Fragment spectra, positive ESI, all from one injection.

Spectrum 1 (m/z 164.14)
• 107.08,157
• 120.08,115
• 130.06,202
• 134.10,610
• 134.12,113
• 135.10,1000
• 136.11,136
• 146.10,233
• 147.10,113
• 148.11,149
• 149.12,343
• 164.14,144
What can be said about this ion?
C11H18N+; most likely C11H17N as [M+H]+. No structure assigned. A better scan would help confirm this. (p = 0.77). RT 9.5 min.

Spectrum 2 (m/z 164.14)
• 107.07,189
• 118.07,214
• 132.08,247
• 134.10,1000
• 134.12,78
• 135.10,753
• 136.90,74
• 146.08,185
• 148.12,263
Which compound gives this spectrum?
Best ion formula, uncertain: C11H18N+. A better scan would help confirm this. RT 8.8 min.

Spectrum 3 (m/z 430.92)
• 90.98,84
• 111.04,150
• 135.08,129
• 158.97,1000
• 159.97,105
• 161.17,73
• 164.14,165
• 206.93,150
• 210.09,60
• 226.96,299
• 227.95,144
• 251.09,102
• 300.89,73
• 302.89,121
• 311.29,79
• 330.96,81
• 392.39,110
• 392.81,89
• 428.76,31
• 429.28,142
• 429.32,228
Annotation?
Likely inorganic or metal-containing ion. A better scan would help confirm this. (p = 0.75). RT 9.7 min.

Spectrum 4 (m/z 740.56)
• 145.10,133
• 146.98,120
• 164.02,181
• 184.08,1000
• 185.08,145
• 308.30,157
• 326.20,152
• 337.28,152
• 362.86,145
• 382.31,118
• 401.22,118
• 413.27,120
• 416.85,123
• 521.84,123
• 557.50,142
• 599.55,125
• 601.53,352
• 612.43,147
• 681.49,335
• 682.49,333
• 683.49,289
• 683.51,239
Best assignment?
Best ion formula, uncertain: C42H79NO7P+. A better scan would help confirm this. RT 8.9 min.

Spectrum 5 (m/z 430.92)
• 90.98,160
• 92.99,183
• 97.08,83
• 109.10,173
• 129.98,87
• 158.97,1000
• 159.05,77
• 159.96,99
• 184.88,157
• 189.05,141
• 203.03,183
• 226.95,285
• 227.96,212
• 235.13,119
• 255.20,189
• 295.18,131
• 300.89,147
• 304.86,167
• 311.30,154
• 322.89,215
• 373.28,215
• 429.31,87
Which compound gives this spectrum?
Likely inorganic or metal-containing ion. A better scan would help confirm this. (p = 0.75). RT 9.7 min.

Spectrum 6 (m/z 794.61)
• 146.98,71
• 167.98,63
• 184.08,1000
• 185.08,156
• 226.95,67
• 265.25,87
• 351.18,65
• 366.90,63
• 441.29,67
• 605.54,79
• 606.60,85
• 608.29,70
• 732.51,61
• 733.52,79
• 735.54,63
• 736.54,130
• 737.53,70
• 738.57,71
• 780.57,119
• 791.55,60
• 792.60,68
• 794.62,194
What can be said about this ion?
C46H85NO7P+; most likely C46H84NO7P as [M+H]+. No structure assigned. (p = 0.75). RT 9.4 min.

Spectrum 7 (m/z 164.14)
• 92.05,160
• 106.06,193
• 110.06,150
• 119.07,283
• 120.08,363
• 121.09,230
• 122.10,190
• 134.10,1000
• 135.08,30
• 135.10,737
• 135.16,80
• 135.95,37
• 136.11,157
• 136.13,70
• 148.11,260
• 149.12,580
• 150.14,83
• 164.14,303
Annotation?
C11H18N+; most likely C11H17N as [M+H]+. No structure assigned. RT 9.4 min.

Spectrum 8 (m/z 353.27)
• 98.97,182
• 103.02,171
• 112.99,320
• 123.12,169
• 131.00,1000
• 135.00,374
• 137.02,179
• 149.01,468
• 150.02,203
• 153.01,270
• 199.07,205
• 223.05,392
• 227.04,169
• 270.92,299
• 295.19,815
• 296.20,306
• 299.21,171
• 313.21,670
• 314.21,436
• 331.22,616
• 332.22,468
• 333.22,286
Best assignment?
Best ion formula, uncertain: C19H38NaO4+. This ion alone may not settle the call. RT 7.6 min.

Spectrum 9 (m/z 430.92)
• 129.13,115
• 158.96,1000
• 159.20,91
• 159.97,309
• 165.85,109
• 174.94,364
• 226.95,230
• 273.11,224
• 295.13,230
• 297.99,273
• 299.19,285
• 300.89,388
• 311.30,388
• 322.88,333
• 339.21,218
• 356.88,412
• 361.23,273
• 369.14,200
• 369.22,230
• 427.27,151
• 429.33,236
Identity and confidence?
Likely inorganic or metal-containing ion. A better scan would help confirm this. (p = 0.73). RT 9.2 min.

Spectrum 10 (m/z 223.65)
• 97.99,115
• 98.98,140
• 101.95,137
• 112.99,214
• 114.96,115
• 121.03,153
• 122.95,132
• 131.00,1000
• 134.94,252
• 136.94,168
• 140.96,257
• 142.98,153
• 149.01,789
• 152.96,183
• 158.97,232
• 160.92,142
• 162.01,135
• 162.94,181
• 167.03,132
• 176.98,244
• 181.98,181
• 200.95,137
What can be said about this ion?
Likely inorganic or metal-containing ion. (p = 0.65). RT 7.5 min.

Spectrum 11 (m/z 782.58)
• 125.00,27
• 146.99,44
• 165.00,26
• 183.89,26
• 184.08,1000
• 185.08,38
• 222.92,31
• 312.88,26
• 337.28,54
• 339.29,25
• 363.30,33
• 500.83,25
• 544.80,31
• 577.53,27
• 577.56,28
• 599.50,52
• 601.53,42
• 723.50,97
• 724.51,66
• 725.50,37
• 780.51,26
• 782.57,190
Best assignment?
C44H81NO8P+; most likely C44H80NO8P as [M+H]+. No structure assigned. (p = 0.90). RT 8.4 min.

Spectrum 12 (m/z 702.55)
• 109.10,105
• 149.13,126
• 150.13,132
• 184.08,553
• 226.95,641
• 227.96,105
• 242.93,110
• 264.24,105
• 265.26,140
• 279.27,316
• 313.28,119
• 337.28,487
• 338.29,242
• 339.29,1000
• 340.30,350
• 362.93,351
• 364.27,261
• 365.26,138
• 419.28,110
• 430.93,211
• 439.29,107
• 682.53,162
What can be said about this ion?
Best ion formula, uncertain: C39H77NO7P+. RT 9.7 min.

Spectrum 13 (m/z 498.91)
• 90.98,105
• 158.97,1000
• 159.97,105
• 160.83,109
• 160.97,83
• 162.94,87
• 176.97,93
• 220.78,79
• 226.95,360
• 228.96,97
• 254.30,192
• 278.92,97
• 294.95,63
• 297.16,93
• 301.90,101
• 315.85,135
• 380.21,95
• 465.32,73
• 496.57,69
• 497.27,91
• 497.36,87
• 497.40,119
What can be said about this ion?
Likely inorganic or metal-containing ion. (p = 0.65). RT 9.8 min.

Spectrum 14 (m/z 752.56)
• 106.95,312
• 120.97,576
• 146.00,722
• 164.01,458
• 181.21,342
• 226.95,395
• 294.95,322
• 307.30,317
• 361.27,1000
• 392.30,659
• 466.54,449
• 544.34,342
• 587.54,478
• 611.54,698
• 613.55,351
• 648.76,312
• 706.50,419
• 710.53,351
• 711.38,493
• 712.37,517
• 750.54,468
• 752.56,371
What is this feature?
Best ion formula, uncertain: C43H79NO7P+. A better scan would help confirm this. RT 10.0 min.

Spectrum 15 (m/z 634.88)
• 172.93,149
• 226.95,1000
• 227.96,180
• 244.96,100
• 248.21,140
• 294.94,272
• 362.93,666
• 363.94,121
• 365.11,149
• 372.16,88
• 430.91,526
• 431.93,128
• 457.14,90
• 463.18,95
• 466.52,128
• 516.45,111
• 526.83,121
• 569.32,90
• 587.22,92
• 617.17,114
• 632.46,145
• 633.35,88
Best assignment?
Likely inorganic or metal-containing ion. (p = 0.65). RT 10.0 min.

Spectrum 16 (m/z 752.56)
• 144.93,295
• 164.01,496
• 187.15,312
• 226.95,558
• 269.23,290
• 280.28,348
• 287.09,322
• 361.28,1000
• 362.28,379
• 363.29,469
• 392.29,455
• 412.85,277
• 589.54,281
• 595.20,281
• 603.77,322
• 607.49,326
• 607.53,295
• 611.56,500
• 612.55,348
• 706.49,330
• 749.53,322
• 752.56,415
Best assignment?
Best ion formula, uncertain: C43H79NO7P+. RT 9.8 min.

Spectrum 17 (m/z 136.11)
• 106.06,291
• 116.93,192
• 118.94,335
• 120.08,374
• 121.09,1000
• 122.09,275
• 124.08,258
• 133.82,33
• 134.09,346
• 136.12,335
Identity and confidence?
The ion is C9H14N+. RT 7.5 min.

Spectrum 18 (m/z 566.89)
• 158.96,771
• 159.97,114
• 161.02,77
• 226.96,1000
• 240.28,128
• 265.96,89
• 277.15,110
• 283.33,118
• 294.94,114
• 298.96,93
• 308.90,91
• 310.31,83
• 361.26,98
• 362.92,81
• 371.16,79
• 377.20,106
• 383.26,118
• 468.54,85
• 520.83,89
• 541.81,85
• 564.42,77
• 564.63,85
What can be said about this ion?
Reads as salt cluster ion (C8O8F12Na5+). A better scan would help confirm this. (p = 0.84). RT 9.8 min.

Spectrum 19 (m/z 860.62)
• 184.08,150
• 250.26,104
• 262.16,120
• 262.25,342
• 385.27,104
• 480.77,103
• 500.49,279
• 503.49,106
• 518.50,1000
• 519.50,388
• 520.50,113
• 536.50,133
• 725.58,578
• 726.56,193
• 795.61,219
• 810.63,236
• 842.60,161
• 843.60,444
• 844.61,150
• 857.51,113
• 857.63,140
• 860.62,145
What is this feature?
Best ion formula, uncertain: C46H86NO13+. A better scan would help confirm this. RT 8.8 min.

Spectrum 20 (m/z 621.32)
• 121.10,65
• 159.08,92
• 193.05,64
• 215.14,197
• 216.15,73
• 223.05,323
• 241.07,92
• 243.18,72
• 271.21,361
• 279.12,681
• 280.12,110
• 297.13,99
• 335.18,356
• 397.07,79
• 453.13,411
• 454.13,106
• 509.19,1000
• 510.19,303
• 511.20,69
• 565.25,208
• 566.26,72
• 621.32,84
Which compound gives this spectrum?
Best ion formula, uncertain: C33H51O7P2+. A better scan would help confirm this. RT 9.0 min.

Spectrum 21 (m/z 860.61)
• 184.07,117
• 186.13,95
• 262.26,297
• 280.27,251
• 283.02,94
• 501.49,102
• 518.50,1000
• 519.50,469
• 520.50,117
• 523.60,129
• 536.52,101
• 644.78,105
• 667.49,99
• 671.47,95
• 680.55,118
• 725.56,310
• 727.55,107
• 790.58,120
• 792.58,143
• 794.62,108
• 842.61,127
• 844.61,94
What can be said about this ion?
Best ion formula, uncertain: C46H86NO13+. RT 8.8 min.

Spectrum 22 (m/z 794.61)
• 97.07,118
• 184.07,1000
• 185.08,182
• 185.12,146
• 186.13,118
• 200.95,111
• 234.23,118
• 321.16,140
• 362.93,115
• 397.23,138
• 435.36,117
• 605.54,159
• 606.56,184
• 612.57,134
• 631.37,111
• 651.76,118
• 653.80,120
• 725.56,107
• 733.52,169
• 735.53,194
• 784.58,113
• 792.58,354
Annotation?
Best ion formula, uncertain: C46H85NO7P+. RT 9.6 min.

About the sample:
Source: Homo sapiens
Mass spectrometer: maXis
This injection: extract: ethyl acetate then methanol; clinical group: cystic fibrosis; material: sputum; method: maXis qTOF, positive mode
Data set: 4y longitudinal
